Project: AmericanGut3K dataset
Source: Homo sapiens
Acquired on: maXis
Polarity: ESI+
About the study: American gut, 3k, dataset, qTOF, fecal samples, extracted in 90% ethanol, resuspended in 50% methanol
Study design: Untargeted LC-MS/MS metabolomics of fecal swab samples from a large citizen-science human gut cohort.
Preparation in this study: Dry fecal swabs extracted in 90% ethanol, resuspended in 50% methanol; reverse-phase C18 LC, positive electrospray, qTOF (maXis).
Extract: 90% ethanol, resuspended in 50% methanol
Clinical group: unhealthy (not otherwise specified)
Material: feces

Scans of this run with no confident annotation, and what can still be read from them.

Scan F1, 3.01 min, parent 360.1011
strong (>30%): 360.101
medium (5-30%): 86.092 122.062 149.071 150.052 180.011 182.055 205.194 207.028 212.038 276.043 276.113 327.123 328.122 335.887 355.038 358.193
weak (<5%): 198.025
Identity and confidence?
Tentative composition C17H18N3O4S+. This scan alone may not settle the call.

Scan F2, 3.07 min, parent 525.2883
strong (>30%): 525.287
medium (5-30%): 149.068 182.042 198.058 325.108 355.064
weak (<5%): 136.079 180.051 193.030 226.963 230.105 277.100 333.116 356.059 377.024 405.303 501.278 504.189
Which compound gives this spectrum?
Tentative composition C22H46NaO12+. This ion alone may not settle the call.

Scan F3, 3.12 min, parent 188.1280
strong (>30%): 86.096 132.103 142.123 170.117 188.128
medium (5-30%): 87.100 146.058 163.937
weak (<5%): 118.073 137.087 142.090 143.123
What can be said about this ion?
Ion C9H18NO3+, likely [M+H]+ of C9H17NO3; structure open. Class: Carboxylic acids and derivatives. This scan alone may not settle the call.
Peaks:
  m/z 188.128 precursor
  m/z 170.117 C9H16NO2+ loss of H2O
  m/z 142.123 C8H16NO+ loss of CH2O2
  m/z 86.096 C5H12N+

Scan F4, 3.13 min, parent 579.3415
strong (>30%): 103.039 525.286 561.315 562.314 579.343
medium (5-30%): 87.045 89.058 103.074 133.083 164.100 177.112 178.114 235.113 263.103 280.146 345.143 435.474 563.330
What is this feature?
Mass differences fit NH3 to 562.314. Small ions: 103.039 C4H7O3+, 89.058 C4H9O2+. No formula scored well. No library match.

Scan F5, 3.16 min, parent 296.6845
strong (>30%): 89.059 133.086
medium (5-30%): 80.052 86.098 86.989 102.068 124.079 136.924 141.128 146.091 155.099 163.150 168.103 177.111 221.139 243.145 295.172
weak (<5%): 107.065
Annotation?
Small ions: 89.059 C4H9O2+. No formula scored well. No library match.

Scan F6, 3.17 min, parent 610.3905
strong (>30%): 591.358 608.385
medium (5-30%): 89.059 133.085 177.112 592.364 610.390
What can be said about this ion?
Likely HO-PEG13-OH, OCCOCCOCCOCCOCCOCCOCCOCCOCCOCCOCCOCCOCCO (C26H54O14, [M+NH4]+). The selected precursor is its M+2 isotope peak.

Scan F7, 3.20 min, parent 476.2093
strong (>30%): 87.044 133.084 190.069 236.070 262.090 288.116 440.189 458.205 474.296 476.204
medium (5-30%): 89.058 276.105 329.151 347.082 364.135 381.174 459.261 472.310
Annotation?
Mass differences fit 2 H2O to 440.189. Small ions: 87.044 C4H7O2+. No formula scored well. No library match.

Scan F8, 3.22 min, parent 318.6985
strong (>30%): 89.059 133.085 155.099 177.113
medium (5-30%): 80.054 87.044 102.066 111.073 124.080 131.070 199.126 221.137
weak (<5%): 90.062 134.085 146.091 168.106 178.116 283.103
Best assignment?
Small ions: 89.059 C4H9O2+, 87.044 C4H7O2+. No formula scored well. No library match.

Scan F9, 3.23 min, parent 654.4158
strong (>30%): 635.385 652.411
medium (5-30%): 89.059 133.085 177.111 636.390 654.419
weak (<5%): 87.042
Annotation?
Likely HO-PEG14-OH, OCCOCCOCCOCCOCCOCCOCCOCCOCCOCCOCCOCCOCCOCCO (C28H58O15, [M+NH4]+). The selected precursor is its M+2 isotope peak.

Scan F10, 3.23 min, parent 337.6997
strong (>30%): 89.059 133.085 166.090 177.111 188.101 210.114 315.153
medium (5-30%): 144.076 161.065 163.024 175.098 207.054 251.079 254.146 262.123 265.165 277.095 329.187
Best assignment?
Small ions: 89.059 C4H9O2+. No formula scored well. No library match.

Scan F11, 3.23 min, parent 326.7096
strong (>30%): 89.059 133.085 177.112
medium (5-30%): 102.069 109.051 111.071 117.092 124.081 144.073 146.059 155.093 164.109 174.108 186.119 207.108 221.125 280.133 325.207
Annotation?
Small ions: 117.092 C6H13O2+, 89.059 C4H9O2+. No formula scored well. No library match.

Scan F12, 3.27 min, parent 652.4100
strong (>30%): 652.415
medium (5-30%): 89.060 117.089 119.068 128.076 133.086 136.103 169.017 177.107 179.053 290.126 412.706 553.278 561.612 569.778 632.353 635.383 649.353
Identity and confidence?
Mass differences fit NH3 to 635.383. Small ions: 89.060 C4H9O2+. No formula scored well. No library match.

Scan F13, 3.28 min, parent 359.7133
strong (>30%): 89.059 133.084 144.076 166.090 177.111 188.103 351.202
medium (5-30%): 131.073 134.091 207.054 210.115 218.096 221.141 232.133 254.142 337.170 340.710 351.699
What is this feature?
Small ions: 144.076 C5H10N3O2+, 89.059 C4H9O2+. No formula scored well. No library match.

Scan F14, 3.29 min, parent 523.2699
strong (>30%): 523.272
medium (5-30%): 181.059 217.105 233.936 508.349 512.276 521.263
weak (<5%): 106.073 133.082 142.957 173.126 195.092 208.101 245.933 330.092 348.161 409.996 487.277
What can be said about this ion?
No formula scored well. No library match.

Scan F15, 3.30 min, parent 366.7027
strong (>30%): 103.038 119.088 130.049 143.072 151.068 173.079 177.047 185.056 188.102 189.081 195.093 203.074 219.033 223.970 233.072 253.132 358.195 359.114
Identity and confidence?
Small ions: 130.049 C5H8NO3+, 103.038 C4H7O3+. No formula scored well. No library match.

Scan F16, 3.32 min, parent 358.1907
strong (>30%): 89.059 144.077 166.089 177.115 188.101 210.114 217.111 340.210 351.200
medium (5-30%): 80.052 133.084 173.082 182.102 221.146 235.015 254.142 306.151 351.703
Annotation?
Tentative composition C20H25FN3O2+. Possibly formed in the source.

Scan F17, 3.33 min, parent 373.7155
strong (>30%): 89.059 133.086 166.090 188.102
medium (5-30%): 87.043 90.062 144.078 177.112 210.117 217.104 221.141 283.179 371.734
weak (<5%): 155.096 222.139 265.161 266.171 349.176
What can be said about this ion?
Small ions: 89.059 C4H9O2+, 87.043 C4H7O2+. No formula scored well. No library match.

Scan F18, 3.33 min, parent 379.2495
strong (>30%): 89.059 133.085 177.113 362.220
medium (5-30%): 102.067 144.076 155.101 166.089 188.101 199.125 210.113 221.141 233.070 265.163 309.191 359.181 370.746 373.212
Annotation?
Tentative composition C22H35O5+. This scan alone may not settle the call.

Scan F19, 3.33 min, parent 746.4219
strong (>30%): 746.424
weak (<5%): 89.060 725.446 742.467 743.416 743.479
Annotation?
Tentative composition C32H66NaO17+. The selected precursor is its M+1 isotope peak.

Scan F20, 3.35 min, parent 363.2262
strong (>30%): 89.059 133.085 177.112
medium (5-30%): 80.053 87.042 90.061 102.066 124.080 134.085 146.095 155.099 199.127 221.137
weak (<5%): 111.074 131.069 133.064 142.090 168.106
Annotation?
Small ions: 146.095 C10H12N+, 89.059 C4H9O2+. Formula candidates: C20H31N2O4+ (55% of fragment height). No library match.

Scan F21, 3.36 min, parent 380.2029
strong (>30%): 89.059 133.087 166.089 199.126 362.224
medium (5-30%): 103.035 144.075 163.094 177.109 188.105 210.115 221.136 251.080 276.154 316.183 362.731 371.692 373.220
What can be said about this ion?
Likely magnesium adduct ion: MgC17H30N3O5+.

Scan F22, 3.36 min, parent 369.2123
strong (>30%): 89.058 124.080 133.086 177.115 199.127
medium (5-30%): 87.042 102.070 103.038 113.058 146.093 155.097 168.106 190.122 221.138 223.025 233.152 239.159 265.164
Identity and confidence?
Likely magnesium adduct ion: MgC15H36NO5Cl+.

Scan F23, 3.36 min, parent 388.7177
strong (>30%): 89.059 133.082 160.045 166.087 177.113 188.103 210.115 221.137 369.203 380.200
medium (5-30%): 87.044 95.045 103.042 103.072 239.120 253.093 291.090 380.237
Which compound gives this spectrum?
Small ions: 166.087 C9H12NO2+, 89.059 C4H9O2+, 87.044 C4H7O2+. No formula scored well. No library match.

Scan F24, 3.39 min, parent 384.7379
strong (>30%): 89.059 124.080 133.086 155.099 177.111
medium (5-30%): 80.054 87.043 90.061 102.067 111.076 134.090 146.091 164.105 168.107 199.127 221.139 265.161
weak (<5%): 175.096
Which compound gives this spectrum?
Small ions: 146.091 C5H12N3O2+, 89.059 C4H9O2+, 87.043 C4H7O2+. No formula scored well. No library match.

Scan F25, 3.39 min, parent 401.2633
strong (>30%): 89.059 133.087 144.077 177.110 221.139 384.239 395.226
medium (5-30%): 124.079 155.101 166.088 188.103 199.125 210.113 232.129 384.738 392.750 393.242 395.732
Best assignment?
Tentative composition C20H37N2O6+. This scan alone may not settle the call.
